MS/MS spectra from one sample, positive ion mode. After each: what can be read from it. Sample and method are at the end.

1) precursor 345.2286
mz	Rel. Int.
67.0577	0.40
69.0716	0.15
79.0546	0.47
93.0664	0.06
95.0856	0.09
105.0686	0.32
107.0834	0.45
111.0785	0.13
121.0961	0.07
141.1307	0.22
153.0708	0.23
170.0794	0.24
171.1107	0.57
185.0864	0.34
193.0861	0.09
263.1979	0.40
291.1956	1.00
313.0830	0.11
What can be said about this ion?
Fragments with one fitting formula: 95.0856 C7H11+, 79.0546 C6H7+. No formula scored well. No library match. Retention 1120 s.

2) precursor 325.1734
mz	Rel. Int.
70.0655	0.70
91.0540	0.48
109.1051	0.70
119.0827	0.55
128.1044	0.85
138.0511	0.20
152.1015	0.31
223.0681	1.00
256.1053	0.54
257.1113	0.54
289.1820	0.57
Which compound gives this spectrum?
Best ion formula, uncertain: C19H22N3O2+. The selected precursor is its M+1 isotope peak. Retention 1124 s.

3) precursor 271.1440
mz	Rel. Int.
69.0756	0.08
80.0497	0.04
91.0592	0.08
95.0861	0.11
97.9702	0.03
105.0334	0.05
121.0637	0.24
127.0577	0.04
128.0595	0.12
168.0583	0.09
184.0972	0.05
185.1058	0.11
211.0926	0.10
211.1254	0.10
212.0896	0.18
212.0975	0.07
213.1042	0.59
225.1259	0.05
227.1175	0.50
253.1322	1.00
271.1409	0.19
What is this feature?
Best ion formula, uncertain: C16H19N2O2+. The call may need more than this one scan. Retention 1123 s.

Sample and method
Source given for the study: vinegar
Acquired on: Agilent 5977B,  TripleTOF5600
Material: commercial vinegar
Project: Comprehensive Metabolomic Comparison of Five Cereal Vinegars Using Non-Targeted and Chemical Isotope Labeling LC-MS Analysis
Tags: GC-MS, LC-MS
Repository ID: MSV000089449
